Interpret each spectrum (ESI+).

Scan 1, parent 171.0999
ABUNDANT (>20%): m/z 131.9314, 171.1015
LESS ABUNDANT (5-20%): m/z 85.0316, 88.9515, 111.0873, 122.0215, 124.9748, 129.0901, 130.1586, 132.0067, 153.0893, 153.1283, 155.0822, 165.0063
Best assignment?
Losses from the precursor: H2O to 153.0893, C2H2O to 129.0901. No confident formula. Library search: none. Retention 6.5 min.

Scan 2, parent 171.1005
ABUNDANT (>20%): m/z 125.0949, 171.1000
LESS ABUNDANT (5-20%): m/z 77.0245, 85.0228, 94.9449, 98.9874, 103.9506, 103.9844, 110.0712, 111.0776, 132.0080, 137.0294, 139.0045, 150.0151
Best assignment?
Losses from the precursor: CH2O2 to 125.0949. By mass alone: 77.0245 C2H5O3+. No confident formula. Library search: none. Retention 6.5 min.

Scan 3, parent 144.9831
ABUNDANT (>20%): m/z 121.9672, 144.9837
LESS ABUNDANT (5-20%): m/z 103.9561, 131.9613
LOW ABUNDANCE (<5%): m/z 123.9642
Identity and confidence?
Likely chromium adduct ion: CrC2H7NO3+. A better scan would help confirm this. Estimated probability 0.84. Retention 6.6 min.

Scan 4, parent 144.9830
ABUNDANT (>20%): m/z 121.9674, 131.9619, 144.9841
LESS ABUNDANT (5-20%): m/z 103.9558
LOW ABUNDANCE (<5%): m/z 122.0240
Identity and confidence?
Likely chromium adduct ion: CrC2H7NO3+. A better scan would help confirm this. Estimated probability 0.84. Retention 6.6 min.

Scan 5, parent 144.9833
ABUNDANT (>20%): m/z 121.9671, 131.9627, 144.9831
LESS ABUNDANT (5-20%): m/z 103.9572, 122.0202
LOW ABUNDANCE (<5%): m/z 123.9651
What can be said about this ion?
Likely chromium adduct ion: CrC2H7NO3+. Estimated probability 0.86. Retention 6.6 min.

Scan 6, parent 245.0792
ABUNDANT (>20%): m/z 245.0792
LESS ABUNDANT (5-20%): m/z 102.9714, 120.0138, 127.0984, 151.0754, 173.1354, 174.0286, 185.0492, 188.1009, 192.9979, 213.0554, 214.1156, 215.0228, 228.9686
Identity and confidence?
Losses from the precursor: CH4O to 213.0554. By mass alone: 127.0984 C5H11N4+. No confident formula. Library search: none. Retention 6.6 min.

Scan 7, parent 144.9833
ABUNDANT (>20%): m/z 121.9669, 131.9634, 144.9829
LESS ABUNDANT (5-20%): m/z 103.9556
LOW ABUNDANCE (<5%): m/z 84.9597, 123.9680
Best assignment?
Likely chromium adduct ion: CrC2H7NO3+. A better scan would help confirm this. Estimated probability 0.84. Retention 6.6 min.

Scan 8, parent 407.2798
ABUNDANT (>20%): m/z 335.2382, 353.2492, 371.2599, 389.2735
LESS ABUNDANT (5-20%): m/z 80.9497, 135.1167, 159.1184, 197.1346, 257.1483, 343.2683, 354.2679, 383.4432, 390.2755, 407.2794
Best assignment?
Tentatively CC(CCC(=O)O)C1CCC2C3C(=O)C(O)C4CC(O)CCC4(C)C3CCC12C or a related isomer (C24H38O5, [M+H]+). Estimated probability 0.56. Retention 6.6 min.
Annotated peaks: m/z 135.1167 C10H15+; m/z 159.1184 C12H15+; m/z 197.1346 C15H17+; m/z 335.2382 C24H31O+ (H8O4 lost); m/z 353.2492 C24H33O2+ (3 H2O lost); m/z 371.2599 C24H35O3+ (2 H2O lost); m/z 389.2735 C24H37O4+ (H2O lost); m/z 407.2794 C24H39O5+ (precursor)
Ranked candidates for C24H38O5 [M+H]+: CC(CCC(=O)O)C1CCC2C3C(=O)C(O)C4CC(O)CCC4(C)C3CCC12C: 0.09; 3alpha,9alpha-Dihydroxy-11-oxo-5beta-cholan-24-oic Acid, CC(CCC(=O)O)C1CCC2C3CCC4CC(O)CCC4(C)C3(O)C(=O)CC12C: 0.07; 3alpha,12beta-Dihydroxy-11-oxo-5beta-cholan-24-oic Acid, CC(CCC(=O)O)C1CCC2C3CCC4CC(O)CCC4(C)C3C(=O)C(O)C12C: 0.03; not listed: 0.81

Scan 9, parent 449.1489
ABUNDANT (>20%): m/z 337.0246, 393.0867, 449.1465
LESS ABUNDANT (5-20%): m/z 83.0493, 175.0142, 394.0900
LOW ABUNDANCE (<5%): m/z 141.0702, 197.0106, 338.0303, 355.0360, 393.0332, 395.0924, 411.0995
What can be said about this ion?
Losses from the precursor: C4H8 to 393.0867. Formula candidates: C20H25N4O6S+ (64% of fragment height). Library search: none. Retention 6.7 min.

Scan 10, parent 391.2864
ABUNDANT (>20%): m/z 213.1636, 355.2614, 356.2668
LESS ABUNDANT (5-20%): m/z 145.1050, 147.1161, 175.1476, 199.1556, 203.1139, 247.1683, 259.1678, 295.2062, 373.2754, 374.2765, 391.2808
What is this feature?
Composition C24H39O4+; not identified further. Retention 6.7 min.

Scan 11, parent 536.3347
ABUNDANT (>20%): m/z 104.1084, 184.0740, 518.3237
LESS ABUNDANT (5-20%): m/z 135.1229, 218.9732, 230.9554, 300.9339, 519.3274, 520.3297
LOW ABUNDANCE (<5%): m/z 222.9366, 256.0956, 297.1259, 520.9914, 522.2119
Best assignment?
Composition C26H51NO8P+; not identified further. A better scan would help confirm this. Retention 6.8 min.

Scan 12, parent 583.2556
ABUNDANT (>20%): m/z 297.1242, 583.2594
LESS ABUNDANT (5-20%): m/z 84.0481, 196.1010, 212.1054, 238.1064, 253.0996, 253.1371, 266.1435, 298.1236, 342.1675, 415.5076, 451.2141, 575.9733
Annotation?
Ion formula probably C33H35N4O6+. Estimated probability 0.84. Retention 6.8 min.
Annotated peaks: m/z 196.1010 C13H12N2+•; m/z 212.1054 C9H14N3O3+; m/z 238.1064 C7H16N3O6+; m/z 253.0996 C15H13N2O2+; m/z 297.1242 C17H17N2O3+; m/z 298.1236 C21H16NO+; m/z 342.1675 C15H24N3O6+; m/z 583.2594 C33H35N4O6+ (precursor)
Ranked candidates for C33H34N4O6 [M+H]+: C=CC1=C(C)C(=O)NC1=Cc1[nH]c(C=c2[nH]c(=CC3=NC(=O)C(C)=C3C=C)c(CCC(=O)O)c2C)c(C)c1CCC(=O)O: 0.06; C=CC1=C(C)C(C=c2[nH]c(=Cc3[nH]c(C=C4NC(=O)C(C)=C4CCC(=O)O)c(CCC(=O)O)c3C)c(C)c2C=C)=NC1=O: 0.04; not listed: 0.90

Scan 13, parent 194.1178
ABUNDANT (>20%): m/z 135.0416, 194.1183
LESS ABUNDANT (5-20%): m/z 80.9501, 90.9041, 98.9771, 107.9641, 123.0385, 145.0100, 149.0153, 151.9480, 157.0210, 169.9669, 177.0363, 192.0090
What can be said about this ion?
Ion formula probably C11H16NO2+. Retention 6.9 min.

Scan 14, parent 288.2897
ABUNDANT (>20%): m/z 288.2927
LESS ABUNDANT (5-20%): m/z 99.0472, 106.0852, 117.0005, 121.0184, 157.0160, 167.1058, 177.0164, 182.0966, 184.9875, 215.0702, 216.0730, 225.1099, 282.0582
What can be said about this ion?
Ion formula probably C17H38NO2+. Retention 6.9 min.

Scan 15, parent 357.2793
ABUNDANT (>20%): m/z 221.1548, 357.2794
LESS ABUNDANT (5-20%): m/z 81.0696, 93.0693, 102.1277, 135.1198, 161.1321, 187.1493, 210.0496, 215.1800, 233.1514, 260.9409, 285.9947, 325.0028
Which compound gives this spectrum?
Composition C24H37O2+; not identified further. Retention 6.9 min.

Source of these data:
Organism or sample type: Mus musculus
Acquired on: maXis 4G
Preparation in this study: Plasma extracted with 100% methanol, lyophilized, resuspended in 50:50 methanol:water; undiluted and 10x dilution injected; LC-MS/MS on maXis 4G qTOF.
Setting: specific-pathogen-free
Dose: undiluted
Extract: methanol
Material: portal vein blood plasma
Data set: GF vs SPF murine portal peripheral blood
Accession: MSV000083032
